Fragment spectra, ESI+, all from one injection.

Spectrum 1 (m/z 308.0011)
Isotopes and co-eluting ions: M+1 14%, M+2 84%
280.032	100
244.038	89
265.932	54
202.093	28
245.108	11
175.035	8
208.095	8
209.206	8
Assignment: Reads as inorganic or metal-containing ion. This scan alone may not settle the call. RT = 5.0 min Energy setting: 35.

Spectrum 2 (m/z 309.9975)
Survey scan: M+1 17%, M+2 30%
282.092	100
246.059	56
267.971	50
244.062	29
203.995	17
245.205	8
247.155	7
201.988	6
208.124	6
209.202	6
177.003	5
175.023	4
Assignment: Reads as inorganic or metal-containing ion. This scan alone may not settle the call. RT = 5.1 min Energy setting: 35.

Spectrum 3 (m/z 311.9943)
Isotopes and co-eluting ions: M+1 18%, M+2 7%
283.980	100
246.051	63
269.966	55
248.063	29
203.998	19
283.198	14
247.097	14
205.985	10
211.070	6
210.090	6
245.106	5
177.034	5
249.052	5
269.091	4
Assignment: Reads as inorganic or metal-containing ion. This scan alone may not settle the call. RT = 5.3 min Energy setting: 35.

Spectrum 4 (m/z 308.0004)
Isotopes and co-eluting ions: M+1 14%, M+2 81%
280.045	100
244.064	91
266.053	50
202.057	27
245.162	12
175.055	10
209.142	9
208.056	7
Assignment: Reads as inorganic or metal-containing ion. This scan alone may not settle the call. RT = 5.0 min Energy setting: 35.

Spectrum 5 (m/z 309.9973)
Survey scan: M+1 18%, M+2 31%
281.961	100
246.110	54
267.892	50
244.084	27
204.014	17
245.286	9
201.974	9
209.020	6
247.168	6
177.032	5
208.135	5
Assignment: Reads as inorganic or metal-containing ion. This scan alone may not settle the call. RT = 5.0 min Energy setting: 35.

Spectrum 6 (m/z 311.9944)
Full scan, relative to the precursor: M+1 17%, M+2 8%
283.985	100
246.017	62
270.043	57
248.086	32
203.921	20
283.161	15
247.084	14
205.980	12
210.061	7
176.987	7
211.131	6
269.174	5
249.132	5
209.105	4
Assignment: Reads as inorganic or metal-containing ion. This scan alone may not settle the call. RT = 5.0 min Energy setting: 35.

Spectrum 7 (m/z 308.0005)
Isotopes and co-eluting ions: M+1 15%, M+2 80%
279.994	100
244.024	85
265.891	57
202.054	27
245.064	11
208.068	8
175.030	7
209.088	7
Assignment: Reads as inorganic or metal-containing ion. This scan alone may not settle the call. RT = 5.1 min Energy setting: 35.

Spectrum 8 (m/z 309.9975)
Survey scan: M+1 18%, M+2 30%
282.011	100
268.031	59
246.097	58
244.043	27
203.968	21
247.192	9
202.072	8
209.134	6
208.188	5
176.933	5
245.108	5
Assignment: Reads as inorganic or metal-containing ion. This scan alone may not settle the call. RT = 5.2 min Energy setting: 35.

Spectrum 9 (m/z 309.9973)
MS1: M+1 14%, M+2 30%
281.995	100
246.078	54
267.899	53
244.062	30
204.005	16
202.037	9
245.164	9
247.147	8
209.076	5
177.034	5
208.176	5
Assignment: Reads as inorganic or metal-containing ion. This scan alone may not settle the call. RT = 5.3 min Energy setting: 35.

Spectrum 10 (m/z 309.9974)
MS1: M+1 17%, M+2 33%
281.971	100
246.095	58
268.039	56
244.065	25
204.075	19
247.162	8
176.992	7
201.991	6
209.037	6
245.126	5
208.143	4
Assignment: Reads as inorganic or metal-containing ion. This scan alone may not settle the call. RT = 5.1 min Energy setting: 35.

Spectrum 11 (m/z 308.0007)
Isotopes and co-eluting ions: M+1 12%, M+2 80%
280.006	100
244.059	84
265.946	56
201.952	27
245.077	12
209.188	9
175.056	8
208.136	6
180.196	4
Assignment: Reads as inorganic or metal-containing ion. This scan alone may not settle the call. RT = 5.1 min Energy setting: 35.

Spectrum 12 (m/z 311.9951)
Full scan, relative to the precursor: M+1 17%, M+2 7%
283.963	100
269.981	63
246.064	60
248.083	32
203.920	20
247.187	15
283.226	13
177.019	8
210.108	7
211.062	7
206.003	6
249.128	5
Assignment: Reads as inorganic or metal-containing ion. This scan alone may not settle the call. RT = 5.0 min Energy setting: 35.

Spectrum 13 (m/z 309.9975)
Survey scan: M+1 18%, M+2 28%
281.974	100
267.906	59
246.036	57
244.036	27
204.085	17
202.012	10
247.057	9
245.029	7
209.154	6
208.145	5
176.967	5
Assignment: Reads as inorganic or metal-containing ion. This scan alone may not settle the call. RT = 5.1 min Energy setting: 35.

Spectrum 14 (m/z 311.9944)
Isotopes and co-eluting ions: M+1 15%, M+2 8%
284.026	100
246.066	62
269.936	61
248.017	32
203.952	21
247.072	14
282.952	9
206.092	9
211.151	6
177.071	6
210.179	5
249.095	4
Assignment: Reads as inorganic or metal-containing ion. This scan alone may not settle the call. RT = 5.3 min Energy setting: 35.

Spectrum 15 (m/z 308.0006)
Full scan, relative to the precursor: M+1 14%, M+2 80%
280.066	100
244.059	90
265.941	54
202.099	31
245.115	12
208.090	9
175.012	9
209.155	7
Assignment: Reads as inorganic or metal-containing ion. This scan alone may not settle the call. RT = 5.2 min Energy setting: 35.

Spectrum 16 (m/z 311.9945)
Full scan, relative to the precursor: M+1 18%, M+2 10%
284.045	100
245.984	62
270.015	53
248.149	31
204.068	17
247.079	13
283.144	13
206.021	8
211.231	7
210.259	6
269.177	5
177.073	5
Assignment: Reads as inorganic or metal-containing ion. This scan alone may not settle the call. RT = 5.0 min Energy setting: 35.

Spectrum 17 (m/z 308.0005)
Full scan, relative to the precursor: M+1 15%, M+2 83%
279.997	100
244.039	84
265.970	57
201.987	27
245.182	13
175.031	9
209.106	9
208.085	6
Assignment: Reads as inorganic or metal-containing ion. This scan alone may not settle the call. RT = 5.3 min Energy setting: 35.

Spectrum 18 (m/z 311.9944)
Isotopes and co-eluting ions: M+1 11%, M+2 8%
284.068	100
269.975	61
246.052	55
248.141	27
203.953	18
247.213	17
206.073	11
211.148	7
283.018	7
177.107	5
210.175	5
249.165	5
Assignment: Reads as inorganic or metal-containing ion. This scan alone may not settle the call. RT = 4.9 min Energy setting: 35.

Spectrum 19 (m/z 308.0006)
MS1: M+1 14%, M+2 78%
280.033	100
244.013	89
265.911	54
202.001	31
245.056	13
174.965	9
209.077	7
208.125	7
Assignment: Reads as inorganic or metal-containing ion. This scan alone may not settle the call. RT = 5.1 min Energy setting: 35.

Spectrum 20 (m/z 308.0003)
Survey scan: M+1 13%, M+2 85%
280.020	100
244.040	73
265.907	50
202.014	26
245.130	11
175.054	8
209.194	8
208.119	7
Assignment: Reads as inorganic or metal-containing ion. This scan alone may not settle the call. RT = 5.3 min Energy setting: 35.

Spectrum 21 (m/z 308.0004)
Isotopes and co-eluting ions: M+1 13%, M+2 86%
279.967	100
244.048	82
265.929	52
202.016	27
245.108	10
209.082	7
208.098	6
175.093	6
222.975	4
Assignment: Reads as inorganic or metal-containing ion. This scan alone may not settle the call. RT = 5.0 min Energy setting: 35.

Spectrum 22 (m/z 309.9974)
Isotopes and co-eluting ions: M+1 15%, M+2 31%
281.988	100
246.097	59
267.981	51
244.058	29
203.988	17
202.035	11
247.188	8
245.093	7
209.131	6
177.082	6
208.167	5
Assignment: Reads as inorganic or metal-containing ion. This scan alone may not settle the call. RT = 5.3 min Energy setting: 35.

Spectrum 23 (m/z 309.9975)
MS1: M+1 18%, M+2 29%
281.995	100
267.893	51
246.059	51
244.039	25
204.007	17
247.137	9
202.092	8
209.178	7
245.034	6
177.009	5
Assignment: Reads as inorganic or metal-containing ion. This scan alone may not settle the call. RT = 5.2 min Energy setting: 35.

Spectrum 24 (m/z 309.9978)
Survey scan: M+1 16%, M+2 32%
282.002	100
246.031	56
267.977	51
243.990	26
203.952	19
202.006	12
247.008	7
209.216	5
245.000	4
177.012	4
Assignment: Reads as inorganic or metal-containing ion. This scan alone may not settle the call. RT = 5.0 min Energy setting: 35.

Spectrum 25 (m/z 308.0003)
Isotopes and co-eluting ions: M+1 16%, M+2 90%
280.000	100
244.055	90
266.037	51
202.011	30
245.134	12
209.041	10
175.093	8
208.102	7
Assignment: Reads as inorganic or metal-containing ion. This scan alone may not settle the call. RT = 5.3 min Energy setting: 35.

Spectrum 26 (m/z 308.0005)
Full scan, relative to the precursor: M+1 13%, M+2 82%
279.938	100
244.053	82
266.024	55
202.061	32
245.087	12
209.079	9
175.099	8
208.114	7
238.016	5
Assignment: Reads as inorganic or metal-containing ion. This scan alone may not settle the call. RT = 5.1 min Energy setting: 35.

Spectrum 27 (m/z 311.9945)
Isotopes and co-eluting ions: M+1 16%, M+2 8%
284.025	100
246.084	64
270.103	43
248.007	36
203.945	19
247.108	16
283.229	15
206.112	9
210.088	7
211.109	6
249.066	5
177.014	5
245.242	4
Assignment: Reads as inorganic or metal-containing ion. This scan alone may not settle the call. RT = 5.3 min Energy setting: 35.

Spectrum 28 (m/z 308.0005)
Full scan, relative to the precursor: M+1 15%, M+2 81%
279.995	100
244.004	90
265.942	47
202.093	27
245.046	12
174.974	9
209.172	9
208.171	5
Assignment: Reads as inorganic or metal-containing ion. This scan alone may not settle the call. RT = 5.2 min Energy setting: 35.

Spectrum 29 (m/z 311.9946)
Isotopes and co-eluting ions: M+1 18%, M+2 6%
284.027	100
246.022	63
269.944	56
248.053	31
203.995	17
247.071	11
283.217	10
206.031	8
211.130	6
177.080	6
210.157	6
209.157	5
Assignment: Reads as inorganic or metal-containing ion. This scan alone may not settle the call. RT = 5.2 min Energy setting: 35.

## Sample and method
Study organism: Brassica oleracea var. capitata
Mass spectrometer: LTQ-FT (Thermo Fisher Scientific)
Run details: organism: Brassica oleracea var. capitata; cultivar: K7-705; tissue: leaf
Title: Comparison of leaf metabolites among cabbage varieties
